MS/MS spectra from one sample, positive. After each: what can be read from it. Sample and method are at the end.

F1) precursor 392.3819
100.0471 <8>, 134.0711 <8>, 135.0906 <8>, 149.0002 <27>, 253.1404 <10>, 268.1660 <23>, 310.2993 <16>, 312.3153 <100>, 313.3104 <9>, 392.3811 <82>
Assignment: Low-mass fragments fit 134.0711 C7H8N3+. tR 6.5 min.

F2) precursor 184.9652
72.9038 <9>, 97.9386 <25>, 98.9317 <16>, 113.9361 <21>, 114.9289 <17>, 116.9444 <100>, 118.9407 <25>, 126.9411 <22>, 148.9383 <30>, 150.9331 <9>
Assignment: Likely inorganic or metal-containing ion. (p = 0.80). tR 9.8 min.

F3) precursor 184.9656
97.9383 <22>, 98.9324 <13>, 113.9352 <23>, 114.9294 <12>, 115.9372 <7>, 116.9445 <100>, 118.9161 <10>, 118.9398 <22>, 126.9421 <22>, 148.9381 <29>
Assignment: Likely inorganic or metal-containing ion. (p = 0.80). tR 9.9 min.

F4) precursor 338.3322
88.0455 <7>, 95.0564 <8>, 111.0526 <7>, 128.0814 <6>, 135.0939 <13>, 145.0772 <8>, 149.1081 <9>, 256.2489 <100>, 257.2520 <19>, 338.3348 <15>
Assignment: Low-mass fragments fit 128.0814 C5H10N3O+. tR 7.2 min.

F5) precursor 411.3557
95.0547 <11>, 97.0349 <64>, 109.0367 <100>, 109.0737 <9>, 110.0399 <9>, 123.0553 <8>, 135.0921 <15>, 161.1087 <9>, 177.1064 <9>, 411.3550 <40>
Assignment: Low-mass fragments fit 135.0921 C8H11N2+, 123.0553 C6H7N2O+. tR 7.1 min.

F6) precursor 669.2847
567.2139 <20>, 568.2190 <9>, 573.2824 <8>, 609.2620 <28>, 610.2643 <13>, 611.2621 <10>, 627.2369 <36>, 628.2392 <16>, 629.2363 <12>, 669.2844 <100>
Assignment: Mass differences fit C3H6 to 627.2369, C2H4O2 to 609.2620. tR 6.8 min.

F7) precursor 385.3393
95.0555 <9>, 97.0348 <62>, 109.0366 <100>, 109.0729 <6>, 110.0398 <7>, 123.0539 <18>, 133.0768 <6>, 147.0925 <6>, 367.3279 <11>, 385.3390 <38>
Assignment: Mass differences fit H2O to 367.3279. tR 7.0 min.

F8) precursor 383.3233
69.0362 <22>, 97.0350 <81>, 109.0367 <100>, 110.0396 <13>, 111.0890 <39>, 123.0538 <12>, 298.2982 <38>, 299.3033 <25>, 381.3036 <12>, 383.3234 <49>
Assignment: Not annotated. tR 6.6 min.

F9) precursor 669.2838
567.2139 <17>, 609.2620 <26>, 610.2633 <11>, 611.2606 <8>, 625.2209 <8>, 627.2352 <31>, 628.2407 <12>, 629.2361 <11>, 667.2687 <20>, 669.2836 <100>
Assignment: Mass differences fit C3H6 to 627.2352, C2H4O2 to 609.2620. tR 6.8 min.

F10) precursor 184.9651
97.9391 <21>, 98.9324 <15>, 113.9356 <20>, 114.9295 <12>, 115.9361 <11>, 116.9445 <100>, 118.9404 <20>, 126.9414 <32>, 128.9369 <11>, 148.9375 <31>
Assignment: Likely inorganic or metal-containing ion. (p = 0.80). tR 9.8 min.

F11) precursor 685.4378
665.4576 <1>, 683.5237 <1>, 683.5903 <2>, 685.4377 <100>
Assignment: Ion formula C42H63NaO4P+; adduct and structure open. This ion alone may not settle the call. tR 7.9 min.

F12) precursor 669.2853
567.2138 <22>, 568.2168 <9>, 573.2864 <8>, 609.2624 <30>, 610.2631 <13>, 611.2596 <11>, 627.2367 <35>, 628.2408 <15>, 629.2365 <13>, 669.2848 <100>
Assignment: Mass differences fit C3H6 to 627.2367, C2H4O2 to 609.2624. tR 6.8 min.

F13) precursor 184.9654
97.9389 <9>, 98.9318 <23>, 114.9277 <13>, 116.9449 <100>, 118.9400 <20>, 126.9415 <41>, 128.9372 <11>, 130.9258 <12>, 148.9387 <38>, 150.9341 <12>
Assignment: Likely inorganic or metal-containing ion. (p = 0.80). tR 9.7 min.

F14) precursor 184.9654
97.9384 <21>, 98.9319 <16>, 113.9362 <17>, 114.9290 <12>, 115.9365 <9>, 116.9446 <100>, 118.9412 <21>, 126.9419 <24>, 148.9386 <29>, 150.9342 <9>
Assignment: Likely inorganic or metal-containing ion. (p = 0.80). tR 9.8 min.

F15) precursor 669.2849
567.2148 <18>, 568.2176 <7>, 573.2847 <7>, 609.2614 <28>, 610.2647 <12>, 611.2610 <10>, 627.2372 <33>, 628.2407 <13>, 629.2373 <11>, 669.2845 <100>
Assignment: Mass differences fit C3H6 to 627.2372, C2H4O2 to 609.2614. tR 6.9 min.

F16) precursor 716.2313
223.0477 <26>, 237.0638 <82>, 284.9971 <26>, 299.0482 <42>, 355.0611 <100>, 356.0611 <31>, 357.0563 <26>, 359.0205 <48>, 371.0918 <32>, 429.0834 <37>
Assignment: Formula candidates: C33H38N3O15+ (score 0.18, explains 100%). tR 7.1 min.

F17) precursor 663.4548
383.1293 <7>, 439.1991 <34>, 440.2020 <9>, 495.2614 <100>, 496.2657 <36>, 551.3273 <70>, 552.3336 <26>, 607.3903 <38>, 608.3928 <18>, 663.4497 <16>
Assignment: Ion formula C42H64O4P+; adduct and structure open. A better scan would help confirm this. tR 8.0 min.

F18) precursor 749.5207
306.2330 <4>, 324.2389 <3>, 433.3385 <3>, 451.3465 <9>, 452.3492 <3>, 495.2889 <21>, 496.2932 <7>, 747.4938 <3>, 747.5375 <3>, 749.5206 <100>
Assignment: No confident match or formula. tR 6.8 min.

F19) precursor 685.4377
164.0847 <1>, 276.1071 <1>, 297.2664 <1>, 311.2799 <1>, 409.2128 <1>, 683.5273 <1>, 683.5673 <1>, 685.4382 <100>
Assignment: Ion formula C42H63NaO4P+; adduct and structure open. This ion alone may not settle the call. tR 7.9 min.

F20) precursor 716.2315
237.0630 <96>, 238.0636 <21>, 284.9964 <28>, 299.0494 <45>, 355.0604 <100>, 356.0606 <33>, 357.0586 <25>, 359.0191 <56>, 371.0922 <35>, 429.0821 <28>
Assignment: Formula candidates: C34H42N3O10S2+ (score 0.11, explains 100%). tR 7.1 min.

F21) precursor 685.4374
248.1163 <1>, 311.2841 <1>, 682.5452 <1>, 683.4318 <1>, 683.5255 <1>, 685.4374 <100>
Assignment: Ion formula C42H63NaO4P+; adduct and structure open. This ion alone may not settle the call. tR 7.9 min.

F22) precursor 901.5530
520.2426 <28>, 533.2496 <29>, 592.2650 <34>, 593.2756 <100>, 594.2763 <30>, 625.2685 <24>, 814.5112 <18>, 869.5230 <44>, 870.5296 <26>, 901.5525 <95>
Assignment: Tentative composition C55H73N4O7+. The call may need more than this one scan. (p = 0.54). tR 7.5 min.
Ranked candidates for C55H72N4O7 [M+H]+: C=Cc1c(C)c2cc3nc(c4c5[nH]c(cc6nc(cc1[nH]2)C(C=O)=C6CC)c(C)c5C(=O)C4(O)C(=O)OC)C(CCC(=O)OCC=C(C)CCCC(C)CCCC(C)CCCC(C)C)C3C, p=0.23 | other, p=0.77
Annotated peaks: 520.2426 C29H34N3O6+ | 593.2756 C35H37N4O5+ | 869.5230 C54H69N4O6+ | 870.5296 C54H70N4O6+• | 901.5525 C55H73N4O7+ (precursor)

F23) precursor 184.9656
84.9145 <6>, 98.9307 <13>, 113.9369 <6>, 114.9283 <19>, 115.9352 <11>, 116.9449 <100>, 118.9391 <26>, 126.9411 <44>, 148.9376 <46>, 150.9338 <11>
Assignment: Likely inorganic or metal-containing ion. (p = 0.80). tR 9.7 min.

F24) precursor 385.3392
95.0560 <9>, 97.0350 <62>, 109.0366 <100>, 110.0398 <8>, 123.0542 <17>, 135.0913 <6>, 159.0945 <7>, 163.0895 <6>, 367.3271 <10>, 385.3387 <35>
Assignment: Mass differences fit H2O to 367.3271. Low-mass fragments fit 135.0913 C8H11N2+. tR 7.0 min.

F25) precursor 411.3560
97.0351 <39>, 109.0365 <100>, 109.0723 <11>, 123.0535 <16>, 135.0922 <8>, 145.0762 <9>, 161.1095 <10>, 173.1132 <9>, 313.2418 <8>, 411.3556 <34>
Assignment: Low-mass fragments fit 145.0762 C9H9N2+, 135.0922 C8H11N2+. tR 7.0 min.

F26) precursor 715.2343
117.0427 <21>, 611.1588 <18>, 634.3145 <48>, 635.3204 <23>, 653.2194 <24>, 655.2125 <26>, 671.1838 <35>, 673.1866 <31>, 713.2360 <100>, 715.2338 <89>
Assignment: Mass differences fit C3H6 to 673.1866, C2H4O2 to 655.2125. tR 6.9 min.

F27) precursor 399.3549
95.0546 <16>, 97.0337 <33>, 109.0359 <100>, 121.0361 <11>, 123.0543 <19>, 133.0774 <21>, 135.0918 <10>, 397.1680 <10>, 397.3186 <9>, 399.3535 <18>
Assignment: Low-mass fragments fit 135.0918 C8H11N2+. tR 7.3 min.

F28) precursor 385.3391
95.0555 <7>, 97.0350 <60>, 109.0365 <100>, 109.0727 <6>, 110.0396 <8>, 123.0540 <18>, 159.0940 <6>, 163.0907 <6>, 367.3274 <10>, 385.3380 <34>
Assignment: Mass differences fit H2O to 367.3274. tR 7.0 min.

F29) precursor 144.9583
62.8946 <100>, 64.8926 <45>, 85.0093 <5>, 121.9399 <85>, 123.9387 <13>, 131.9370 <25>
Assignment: Likely inorganic or metal-containing ion. (p = 0.80). tR 7.8 min.

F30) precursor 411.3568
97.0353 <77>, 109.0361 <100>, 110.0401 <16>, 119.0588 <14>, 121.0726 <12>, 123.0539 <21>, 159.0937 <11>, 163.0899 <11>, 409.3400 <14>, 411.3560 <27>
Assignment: Unknown. tR 7.0 min.

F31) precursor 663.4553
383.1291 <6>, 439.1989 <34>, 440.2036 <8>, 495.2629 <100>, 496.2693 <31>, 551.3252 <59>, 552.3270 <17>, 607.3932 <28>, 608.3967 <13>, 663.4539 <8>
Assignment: Ion formula C42H64O4P+; adduct and structure open. A better scan would help confirm this. tR 7.9 min.

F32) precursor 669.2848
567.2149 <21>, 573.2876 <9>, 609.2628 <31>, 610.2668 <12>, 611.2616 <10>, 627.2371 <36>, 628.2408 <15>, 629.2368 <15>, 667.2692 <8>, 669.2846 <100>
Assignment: Mass differences fit C3H6 to 627.2371, C2H4O2 to 609.2628. tR 6.8 min.

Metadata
Organism: Moorena bouillonii
Instrument: impact HD
Material: cyanobacterial biomass
Setting: Guam
Latitude and longitude as deposited: 13.25 N, 144.65 E
Extract: dichloromethane-methanol (2:1)
Shrimp association: shrimp
Title: Moorena bouillonii extracts
Accession: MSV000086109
